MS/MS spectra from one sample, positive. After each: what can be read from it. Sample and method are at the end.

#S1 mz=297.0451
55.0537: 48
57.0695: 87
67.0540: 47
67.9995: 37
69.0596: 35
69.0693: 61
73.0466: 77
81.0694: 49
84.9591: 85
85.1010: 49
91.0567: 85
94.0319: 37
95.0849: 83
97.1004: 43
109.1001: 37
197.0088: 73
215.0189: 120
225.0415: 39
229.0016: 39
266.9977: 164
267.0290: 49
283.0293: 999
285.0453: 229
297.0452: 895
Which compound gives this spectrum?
Ranked ion formulas (unconfirmed): C13H14ClN2O2S+ 0.21; C10H17O6S2+ 0.11. Fragments with one fitting formula: 95.0849 C7H11+, 69.0693 C5H9+, 57.0695 C4H9+. Observed at 5.7 min.

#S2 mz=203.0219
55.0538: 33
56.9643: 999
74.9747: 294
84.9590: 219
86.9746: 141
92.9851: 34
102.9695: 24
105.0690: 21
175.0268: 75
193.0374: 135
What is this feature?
Likely calcium adduct ion: CaC6H11O5+. (p = 0.51). Observed at 5.7 min.

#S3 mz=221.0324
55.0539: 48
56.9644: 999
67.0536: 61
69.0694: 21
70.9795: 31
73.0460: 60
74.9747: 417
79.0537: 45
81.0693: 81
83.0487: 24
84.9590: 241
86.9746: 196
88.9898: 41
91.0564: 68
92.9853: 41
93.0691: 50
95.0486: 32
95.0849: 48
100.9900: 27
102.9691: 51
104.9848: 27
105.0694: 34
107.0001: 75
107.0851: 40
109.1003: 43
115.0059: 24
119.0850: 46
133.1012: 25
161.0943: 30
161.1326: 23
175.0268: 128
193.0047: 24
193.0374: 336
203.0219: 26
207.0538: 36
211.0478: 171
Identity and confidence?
Likely calcium adduct ion: CaC6H13O6+. (p = 0.69). Observed at 5.7 min.

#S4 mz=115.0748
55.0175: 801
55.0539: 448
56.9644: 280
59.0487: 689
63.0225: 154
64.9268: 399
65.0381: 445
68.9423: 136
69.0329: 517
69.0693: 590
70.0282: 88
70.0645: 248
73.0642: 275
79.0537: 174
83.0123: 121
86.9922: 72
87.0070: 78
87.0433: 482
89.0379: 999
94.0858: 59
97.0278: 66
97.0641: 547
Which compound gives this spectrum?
Losses from the precursor: H2O to 97.0641, C2H4 to 87.0433, CH2O2 to 69.0693, C2H6O to 69.0329. Fragments with one fitting formula: 97.0641 C6H9O+, 87.0433 C4H7O2+, 73.0642 C4H9O+, 70.0645 C4H8N+, 70.0282 C3H4NO+, 69.0693 C5H9+, 69.0329 C4H5O+, 59.0487 C3H7O+, 55.0539 C4H7+, 55.0175 C3H3O+. Possible markers: 70.0645 (proline immonium). Observed at 5.7 min.

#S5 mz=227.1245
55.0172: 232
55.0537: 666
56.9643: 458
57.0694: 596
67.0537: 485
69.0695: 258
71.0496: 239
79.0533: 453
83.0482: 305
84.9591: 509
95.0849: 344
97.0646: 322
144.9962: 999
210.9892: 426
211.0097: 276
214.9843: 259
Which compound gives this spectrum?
Tentative composition C10H20NaO4+. This scan alone may not settle the call. (p = 0.82). Observed at 5.7 min.
Peak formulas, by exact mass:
97.0646 = C6H9O+ (loss of C4H11NaO3)
95.0849 = C7H11+ (loss of C3H9NaO4)
83.0482 = C5H7O+ (loss of C5H13NaO3)
79.0533 = C6H7+ (loss of C4H13NaO4)
71.0496 = C4H7O+ (loss of C6H13NaO3)
69.0695 = C5H9+ (loss of C5H11NaO4)
67.0537 = C5H7+ (loss of C5H13NaO4)
57.0694 = C4H9+ (loss of C6H11NaO4)
55.0537 = C4H7+ (loss of C6H13NaO4)
55.0172 = C3H3O+ (loss of C7H17NaO3)

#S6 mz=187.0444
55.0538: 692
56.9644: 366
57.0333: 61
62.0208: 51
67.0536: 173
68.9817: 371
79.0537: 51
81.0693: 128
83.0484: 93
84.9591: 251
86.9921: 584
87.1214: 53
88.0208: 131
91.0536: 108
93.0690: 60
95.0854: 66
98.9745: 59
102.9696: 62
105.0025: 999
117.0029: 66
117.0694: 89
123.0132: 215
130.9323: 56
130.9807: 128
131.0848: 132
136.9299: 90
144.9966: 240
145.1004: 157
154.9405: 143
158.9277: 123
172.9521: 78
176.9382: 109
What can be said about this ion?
Losses from the precursor: C3H6 to 144.9966, C4H8 to 130.9807. Observed at 5.7 min.

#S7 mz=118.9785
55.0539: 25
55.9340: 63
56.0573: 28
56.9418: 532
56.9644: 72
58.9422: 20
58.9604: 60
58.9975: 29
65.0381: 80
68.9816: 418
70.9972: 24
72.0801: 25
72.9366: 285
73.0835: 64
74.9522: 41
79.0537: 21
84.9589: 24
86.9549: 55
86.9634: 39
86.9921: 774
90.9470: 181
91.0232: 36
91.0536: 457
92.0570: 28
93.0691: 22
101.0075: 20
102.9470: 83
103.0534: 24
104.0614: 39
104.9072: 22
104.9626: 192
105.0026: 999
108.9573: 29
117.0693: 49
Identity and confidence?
Likely iron adduct ion: FeC2H7O2+. (p = 0.97). Observed at 5.7 min.

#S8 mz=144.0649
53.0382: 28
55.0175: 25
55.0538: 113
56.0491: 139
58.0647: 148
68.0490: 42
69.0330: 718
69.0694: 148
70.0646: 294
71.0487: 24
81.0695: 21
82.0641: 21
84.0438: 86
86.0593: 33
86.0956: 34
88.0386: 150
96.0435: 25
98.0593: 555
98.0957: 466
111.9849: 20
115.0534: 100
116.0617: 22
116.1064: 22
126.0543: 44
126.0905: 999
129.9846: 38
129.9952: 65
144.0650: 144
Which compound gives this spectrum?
Composition C6H10NO3+; not identified further. (p = 0.96). Observed at 5.7 min.
Peak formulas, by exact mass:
144.0650 = C6H10NO3+ precursor
126.0543 = C6H8NO2+ (loss of H2O)
98.0593 = C5H8NO+ (loss of CH2O2)
88.0386 = C3H6NO2+ (loss of C3H4O)
84.0438 = C4H6NO+ (loss of C2H4O2)
70.0646 = C4H8N+ (loss of C2H2O3)
69.0694 = C5H9+ (loss of CHNO3)
69.0330 = C4H5O+ (loss of C2H5NO2)
68.0490 = C4H6N+ (loss of C2H4O3)
58.0647 = C3H8N+ (loss of C3H2O3)
56.0491 = C3H6N+ (loss of C3H4O3)
55.0538 = C4H7+ (loss of C2H3NO3)

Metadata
Source: Homo sapiens
Instrument: Orbitrap Fusion Lumos
Study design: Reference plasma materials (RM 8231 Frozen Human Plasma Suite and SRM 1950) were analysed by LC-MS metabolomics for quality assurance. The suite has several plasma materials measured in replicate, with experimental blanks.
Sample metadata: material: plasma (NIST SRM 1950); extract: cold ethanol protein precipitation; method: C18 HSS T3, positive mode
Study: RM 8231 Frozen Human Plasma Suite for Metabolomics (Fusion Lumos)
